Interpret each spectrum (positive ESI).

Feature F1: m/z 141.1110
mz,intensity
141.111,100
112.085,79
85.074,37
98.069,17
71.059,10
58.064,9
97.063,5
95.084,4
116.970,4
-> Small ions: 71.059 C3H7N2+, 58.064 C3H8N+. No confident formula. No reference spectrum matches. RT = 4.4 min

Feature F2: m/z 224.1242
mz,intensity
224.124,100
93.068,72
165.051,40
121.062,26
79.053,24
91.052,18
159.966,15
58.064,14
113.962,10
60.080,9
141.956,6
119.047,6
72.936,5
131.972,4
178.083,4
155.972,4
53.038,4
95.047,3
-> Small ions: 60.080 C3H10N+, 58.064 C3H8N+, 53.038 C4H5+. No confident formula. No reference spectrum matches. RT = 4.4 min

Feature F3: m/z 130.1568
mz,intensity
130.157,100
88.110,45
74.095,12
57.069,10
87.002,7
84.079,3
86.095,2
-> Neutral losses: C3H6 to 88.110. Small ions: 74.095 C4H12N+, 57.069 C4H9+. No confident formula. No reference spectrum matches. RT = 4.4 min

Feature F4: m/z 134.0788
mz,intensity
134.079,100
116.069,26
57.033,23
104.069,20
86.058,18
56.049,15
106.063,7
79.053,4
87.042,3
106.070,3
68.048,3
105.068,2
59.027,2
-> Neutral losses: H2O to 116.069, CH2O to 104.069. Small ions: 57.033 C3H5O+, 56.049 C3H6N+. No confident formula. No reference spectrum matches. RT = 4.5 min

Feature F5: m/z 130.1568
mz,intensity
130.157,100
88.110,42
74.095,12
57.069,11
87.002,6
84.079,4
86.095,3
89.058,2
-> Neutral losses: C3H6 to 88.110. Small ions: 74.095 C4H12N+, 57.069 C4H9+. No confident formula. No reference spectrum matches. RT = 4.5 min

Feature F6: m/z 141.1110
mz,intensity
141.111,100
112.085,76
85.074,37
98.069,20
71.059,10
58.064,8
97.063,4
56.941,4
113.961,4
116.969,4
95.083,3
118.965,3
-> Small ions: 71.059 C3H7N2+, 58.064 C3H8N+. No confident formula. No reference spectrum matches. RT = 4.5 min

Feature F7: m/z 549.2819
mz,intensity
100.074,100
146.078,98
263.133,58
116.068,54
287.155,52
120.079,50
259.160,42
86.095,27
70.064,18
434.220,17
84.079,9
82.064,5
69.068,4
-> Small ions: 84.079 C5H10N+, 70.064 C4H8N+. Commonly read as 70.064 (proline immonium), though other structures fit. No confident formula. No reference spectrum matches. RT = 4.5 min

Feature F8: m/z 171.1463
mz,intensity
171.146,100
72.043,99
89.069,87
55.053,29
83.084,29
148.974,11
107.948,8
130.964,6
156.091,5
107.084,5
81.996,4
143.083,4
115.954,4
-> Small ions: 72.043 C3H6NO+. No confident formula. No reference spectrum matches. RT = 4.5 min

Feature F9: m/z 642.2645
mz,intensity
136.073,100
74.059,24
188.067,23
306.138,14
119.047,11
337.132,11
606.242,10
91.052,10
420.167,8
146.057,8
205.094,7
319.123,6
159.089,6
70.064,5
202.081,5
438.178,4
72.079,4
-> Neutral losses: 2 H2O to 606.242. Small ions: 74.059 C3H8NO+, 70.064 C4H8N+. No confident formula. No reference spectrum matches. RT = 4.5 min

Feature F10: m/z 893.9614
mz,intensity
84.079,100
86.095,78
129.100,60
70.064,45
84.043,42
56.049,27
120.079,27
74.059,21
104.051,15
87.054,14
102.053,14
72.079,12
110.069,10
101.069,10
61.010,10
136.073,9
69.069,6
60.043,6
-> Small ions: 74.059 C3H8NO+, 72.079 C4H10N+, 70.064 C4H8N+, 69.069 C5H9+, 60.043 C2H6NO+, 56.049 C3H6N+. Commonly read as 70.064 (proline immonium), though other structures fit. No confident formula. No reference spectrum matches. RT = 4.5 min

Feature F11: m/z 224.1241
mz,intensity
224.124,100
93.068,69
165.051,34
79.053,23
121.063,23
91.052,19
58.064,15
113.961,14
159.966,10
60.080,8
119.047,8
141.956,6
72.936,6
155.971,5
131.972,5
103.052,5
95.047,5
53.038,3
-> Small ions: 60.080 C3H10N+, 58.064 C3H8N+. No confident formula. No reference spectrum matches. RT = 4.6 min

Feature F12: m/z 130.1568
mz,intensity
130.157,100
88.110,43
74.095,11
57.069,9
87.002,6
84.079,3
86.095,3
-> Neutral losses: C3H6 to 88.110. Small ions: 74.095 C4H12N+, 57.069 C4H9+. No confident formula. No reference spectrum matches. RT = 4.6 min

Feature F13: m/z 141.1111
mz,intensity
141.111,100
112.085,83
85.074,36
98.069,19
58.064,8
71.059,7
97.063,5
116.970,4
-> Small ions: 71.059 C3H7N2+, 58.064 C3H8N+. No confident formula. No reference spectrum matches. RT = 4.6 min

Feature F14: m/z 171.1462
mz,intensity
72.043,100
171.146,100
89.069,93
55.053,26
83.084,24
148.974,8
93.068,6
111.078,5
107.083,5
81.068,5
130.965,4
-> Small ions: 72.043 C3H6NO+. No confident formula. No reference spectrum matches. RT = 4.6 min

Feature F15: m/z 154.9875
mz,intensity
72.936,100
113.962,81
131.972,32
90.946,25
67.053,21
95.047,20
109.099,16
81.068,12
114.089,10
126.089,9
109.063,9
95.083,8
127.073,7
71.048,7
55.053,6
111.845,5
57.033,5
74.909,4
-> Likely inorganic or metal-containing ion. Confidence 0.80. RT = 4.6 min

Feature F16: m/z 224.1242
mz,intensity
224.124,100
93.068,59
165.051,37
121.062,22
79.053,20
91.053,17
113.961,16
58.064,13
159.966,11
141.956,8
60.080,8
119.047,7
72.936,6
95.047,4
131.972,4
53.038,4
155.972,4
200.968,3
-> Small ions: 60.080 C3H10N+, 58.064 C3H8N+, 53.038 C4H5+. No confident formula. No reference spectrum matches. RT = 4.6 min

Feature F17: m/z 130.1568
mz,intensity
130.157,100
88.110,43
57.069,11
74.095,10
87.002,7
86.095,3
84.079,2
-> Neutral losses: C3H6 to 88.110. Small ions: 74.095 C4H12N+, 57.069 C4H9+. No confident formula. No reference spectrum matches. RT = 4.6 min

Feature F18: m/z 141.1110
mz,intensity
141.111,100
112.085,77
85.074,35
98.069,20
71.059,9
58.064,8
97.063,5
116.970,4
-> Small ions: 71.059 C3H7N2+, 58.064 C3H8N+. No confident formula. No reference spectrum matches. RT = 4.6 min

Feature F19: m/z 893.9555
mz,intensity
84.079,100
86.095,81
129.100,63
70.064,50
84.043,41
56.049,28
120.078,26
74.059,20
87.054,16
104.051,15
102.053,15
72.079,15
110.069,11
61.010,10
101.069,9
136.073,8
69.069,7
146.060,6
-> Small ions: 74.059 C3H8NO+, 72.079 C4H10N+, 70.064 C4H8N+, 69.069 C5H9+, 56.049 C3H6N+. Commonly read as 70.064 (proline immonium), though other structures fit. No confident formula. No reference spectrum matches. RT = 4.6 min

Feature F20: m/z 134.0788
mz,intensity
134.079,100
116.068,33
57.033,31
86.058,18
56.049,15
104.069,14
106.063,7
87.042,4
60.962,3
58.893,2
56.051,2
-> Neutral losses: H2O to 116.068, CH2O to 104.069. Small ions: 87.042 C4H7O2+, 86.058 C4H8NO+, 57.033 C3H5O+, 56.049 C3H6N+. No confident formula. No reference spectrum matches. RT = 4.7 min

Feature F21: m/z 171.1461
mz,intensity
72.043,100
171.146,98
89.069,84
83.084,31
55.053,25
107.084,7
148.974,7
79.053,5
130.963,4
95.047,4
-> Small ions: 72.043 C3H6NO+. No confident formula. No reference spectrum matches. RT = 4.7 min

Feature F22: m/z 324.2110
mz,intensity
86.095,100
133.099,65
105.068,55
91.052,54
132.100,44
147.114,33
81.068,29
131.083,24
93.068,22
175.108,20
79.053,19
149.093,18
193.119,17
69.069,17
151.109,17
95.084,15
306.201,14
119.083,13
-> Small ions: 69.069 C5H9+. No confident formula. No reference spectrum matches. RT = 4.7 min

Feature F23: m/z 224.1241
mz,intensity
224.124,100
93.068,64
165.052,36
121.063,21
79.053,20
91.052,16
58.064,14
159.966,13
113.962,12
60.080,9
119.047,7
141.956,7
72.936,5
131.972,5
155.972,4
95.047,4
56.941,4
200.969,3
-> Small ions: 60.080 C3H10N+, 58.064 C3H8N+. No confident formula. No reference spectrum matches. RT = 4.7 min

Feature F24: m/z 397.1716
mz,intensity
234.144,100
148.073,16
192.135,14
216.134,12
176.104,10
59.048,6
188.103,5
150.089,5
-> Small ions: 59.048 C3H7O+. Formula candidates: C16H29O11+ (97% of fragment height). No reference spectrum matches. RT = 4.7 min

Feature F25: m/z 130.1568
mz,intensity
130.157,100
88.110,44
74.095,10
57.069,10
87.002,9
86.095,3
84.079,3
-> Neutral losses: C3H6 to 88.110. Small ions: 74.095 C4H12N+, 57.069 C4H9+. No confident formula. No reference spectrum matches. RT = 4.7 min

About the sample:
Organism or sample type: Mus musculus
Acquired on: Q Exactive
Study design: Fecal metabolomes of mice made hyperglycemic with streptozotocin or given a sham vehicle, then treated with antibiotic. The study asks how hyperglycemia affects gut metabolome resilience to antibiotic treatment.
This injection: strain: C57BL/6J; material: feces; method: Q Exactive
Title: Hyperglycemic Gut Antibiotic Resilience
Accession: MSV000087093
